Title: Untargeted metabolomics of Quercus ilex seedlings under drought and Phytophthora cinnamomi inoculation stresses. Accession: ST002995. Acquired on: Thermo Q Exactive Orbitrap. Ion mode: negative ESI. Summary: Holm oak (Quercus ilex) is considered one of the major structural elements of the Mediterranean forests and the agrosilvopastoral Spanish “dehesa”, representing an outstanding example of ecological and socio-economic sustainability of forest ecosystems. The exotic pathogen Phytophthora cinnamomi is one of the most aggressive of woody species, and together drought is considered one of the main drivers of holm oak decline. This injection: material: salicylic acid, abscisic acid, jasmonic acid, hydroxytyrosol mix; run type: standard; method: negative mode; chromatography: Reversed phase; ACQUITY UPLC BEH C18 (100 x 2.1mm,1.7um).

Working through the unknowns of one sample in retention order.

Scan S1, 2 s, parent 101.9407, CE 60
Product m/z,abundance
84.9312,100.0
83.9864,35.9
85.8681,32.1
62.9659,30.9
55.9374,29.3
Likely inorganic or metal-containing ion. The spectrum may be mixed.

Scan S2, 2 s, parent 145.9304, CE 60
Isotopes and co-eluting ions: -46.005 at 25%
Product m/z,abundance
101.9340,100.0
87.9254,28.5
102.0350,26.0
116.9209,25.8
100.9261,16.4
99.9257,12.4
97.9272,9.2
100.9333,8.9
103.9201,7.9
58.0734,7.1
Likely inorganic or metal-containing ion.

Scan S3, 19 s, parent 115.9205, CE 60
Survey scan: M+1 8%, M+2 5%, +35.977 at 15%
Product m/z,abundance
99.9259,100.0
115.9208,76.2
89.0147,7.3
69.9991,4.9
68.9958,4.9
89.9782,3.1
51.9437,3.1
Likely inorganic or metal-containing ion.

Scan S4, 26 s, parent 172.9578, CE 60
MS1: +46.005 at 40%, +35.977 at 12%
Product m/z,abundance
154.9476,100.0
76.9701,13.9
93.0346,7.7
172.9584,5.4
Candidate ion formulas, none certain: C5H2ClN2OS- (46% of fragment height). Neutral losses: H2O to 154.9476.

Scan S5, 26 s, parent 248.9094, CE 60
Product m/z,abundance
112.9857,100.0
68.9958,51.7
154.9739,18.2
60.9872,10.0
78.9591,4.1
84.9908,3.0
Likely inorganic or metal-containing ion. The spectrum may be mixed.

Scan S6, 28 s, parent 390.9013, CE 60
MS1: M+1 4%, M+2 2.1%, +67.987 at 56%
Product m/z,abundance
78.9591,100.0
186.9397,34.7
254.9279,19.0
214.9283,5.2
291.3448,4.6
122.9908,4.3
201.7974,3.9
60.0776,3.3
Likely inorganic or metal-containing ion.

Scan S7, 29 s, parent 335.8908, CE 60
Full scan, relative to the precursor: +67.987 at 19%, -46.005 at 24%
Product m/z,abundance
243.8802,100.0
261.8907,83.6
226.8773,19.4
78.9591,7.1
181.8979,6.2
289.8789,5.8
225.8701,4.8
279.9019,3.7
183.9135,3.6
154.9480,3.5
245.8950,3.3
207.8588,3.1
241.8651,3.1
Likely inorganic or metal-containing ion.

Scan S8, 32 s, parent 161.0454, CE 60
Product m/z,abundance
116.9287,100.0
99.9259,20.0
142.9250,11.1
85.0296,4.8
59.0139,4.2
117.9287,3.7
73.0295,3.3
Likely inorganic or metal-containing ion. The spectrum may be mixed.

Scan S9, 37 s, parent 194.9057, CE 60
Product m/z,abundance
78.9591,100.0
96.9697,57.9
Likely inorganic or metal-containing ion. The spectrum may be mixed.

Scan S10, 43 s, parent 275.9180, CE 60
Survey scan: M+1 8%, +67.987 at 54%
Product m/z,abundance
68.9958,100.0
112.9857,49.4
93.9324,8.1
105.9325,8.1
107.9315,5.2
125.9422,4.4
Likely inorganic or metal-containing ion.

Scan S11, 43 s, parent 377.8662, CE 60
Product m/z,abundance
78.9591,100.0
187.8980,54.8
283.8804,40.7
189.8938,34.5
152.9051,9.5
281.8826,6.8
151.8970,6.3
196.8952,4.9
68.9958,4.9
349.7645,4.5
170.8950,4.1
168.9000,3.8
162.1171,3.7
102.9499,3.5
Likely inorganic or metal-containing ion.

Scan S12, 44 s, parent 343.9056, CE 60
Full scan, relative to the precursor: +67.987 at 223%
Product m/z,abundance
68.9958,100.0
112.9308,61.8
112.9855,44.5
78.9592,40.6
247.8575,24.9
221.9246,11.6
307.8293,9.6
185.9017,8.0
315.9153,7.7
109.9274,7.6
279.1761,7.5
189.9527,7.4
Likely inorganic or metal-containing ion.

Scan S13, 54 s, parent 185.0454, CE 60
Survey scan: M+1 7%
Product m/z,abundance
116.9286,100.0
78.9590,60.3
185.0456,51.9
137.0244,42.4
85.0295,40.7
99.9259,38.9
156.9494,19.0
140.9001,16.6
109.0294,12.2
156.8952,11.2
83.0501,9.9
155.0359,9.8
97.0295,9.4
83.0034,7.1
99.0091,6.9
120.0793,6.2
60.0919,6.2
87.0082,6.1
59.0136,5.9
Tentative composition C8H9O5-. Some main peaks are unassigned, so the spectrum may be mixed.

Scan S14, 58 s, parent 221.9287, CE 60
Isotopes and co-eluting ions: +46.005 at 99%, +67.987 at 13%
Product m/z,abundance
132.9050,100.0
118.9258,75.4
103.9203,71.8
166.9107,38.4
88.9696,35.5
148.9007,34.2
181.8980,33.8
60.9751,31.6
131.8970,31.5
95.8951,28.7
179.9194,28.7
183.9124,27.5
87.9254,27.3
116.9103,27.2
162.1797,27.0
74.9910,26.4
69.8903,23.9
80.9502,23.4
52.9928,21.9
Likely inorganic or metal-containing ion.

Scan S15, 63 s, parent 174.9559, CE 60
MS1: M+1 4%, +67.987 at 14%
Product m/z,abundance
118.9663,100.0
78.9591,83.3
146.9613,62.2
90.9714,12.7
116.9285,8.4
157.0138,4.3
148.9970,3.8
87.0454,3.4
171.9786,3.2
Likely inorganic or metal-containing ion.

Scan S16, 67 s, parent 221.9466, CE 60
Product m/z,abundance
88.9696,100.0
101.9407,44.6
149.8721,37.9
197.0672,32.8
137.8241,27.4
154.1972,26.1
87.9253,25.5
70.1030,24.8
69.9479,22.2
Likely inorganic or metal-containing ion.
